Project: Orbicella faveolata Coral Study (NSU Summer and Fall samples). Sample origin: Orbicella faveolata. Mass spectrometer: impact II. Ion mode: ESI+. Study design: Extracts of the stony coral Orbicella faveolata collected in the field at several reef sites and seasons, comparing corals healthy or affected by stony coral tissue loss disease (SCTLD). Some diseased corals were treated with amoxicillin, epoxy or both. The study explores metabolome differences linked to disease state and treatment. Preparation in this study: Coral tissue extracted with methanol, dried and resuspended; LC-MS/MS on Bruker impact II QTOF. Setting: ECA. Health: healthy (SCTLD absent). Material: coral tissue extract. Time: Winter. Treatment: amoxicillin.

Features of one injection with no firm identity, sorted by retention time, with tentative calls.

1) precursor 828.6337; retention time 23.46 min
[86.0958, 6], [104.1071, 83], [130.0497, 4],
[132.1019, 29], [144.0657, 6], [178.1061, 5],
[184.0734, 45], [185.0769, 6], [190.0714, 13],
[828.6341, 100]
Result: Small ions: 144.0657 C6H10NO3+, 132.1019 C6H14NO2+, 130.0497 C5H8NO3+, 104.1071 C5H14NO+, 86.0958 C5H12N+.

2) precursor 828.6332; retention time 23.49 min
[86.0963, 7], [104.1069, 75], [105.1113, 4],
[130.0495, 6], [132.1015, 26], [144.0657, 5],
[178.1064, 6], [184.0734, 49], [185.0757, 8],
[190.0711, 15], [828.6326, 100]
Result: Small ions: 144.0657 C6H10NO3+, 130.0495 C5H8NO3+, 104.1069 C5H14NO+, 86.0963 C5H12N+.

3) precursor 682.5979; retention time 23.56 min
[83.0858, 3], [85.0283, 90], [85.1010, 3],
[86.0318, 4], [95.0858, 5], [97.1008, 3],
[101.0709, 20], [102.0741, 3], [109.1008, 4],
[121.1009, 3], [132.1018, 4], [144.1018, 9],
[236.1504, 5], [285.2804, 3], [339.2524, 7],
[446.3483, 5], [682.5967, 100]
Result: Ranked ion formulas (unconfirmed): C41H80NO6+ (80% of fragment height). Assuming C41H80NO6+: fragment formulas: 446.3483 C24H48NO6+, 339.2524 C20H35O4+, 236.1504 C10H22NO5+, 109.1008 C8H13+, 95.0858 C7H11+, 85.0283 C4H5O2+.

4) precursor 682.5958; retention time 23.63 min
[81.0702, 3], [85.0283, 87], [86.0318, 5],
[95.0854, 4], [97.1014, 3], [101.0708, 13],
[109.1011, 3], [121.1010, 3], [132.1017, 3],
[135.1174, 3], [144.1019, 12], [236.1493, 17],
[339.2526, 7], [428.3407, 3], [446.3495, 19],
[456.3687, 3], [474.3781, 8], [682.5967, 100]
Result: Ranked ion formulas (unconfirmed): C41H80NO6+ (86% of fragment height). Assuming C41H80NO6+: fragment formulas: 474.3781 C26H52NO6+, 446.3495 C24H48NO6+, 339.2526 C20H35O4+, 236.1493 C10H22NO5+, 95.0854 C7H11+, 85.0283 C4H5O2+.

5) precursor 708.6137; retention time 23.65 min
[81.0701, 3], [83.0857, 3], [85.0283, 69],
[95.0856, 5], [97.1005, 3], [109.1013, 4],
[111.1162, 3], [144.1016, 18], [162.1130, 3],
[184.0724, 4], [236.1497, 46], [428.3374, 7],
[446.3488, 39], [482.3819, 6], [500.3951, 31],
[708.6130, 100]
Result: Tentative composition C43H82NO6+. This scan alone may not settle the call. Confidence 0.71.
Annotated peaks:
- 81.0701 C6H9+
- 83.0857 C6H11+
- 85.0283 C4H5O2+
- 95.0856 C7H11+
- 97.1005 C7H13+
- 109.1013 C8H13+
- 144.1016 C7H14NO2+
- 162.1130 C7H16NO3+
- 236.1497 C10H22NO5+
- 428.3374 C24H46NO5+
- 446.3488 C24H48NO6+
- 482.3819 C28H52NO5+
- 500.3951 C28H54NO6+
- 708.6130 C43H82NO6+ precursor

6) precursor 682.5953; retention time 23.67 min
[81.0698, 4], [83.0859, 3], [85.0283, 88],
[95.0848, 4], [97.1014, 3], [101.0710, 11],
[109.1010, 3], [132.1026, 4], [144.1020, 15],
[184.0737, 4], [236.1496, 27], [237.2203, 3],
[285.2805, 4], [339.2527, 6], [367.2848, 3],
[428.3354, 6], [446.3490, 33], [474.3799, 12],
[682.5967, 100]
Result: Ranked ion formulas (unconfirmed): C41H80NO6+ (88% of fragment height). Assuming C41H80NO6+: assigned ions: 474.3799 C26H52NO6+, 446.3490 C24H48NO6+, 428.3354 C24H46NO5+, 339.2527 C20H35O4+, 236.1496 C10H22NO5+, 95.0848 C7H11+, 85.0283 C4H5O2+, 81.0698 C6H9+.

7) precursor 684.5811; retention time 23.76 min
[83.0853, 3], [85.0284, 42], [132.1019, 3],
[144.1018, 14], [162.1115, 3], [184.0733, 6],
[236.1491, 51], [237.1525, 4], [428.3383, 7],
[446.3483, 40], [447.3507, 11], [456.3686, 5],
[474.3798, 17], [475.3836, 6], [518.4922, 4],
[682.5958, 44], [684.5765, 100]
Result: Tentative composition C40H78NO7+.
Annotated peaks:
- 83.0853 C6H11+
- 85.0284 C4H5O2+
- 132.1019 C6H14NO2+
- 144.1018 C7H14NO2+
- 162.1115 C7H16NO3+
- 236.1491 C10H22NO5+
- 428.3383 C24H46NO5+
- 446.3483 C24H48NO6+
- 456.3686 C26H50NO5+
- 474.3798 C26H52NO6+
- 518.4922 C34H64NO2+
- 684.5765 C40H78NO7+ precursor
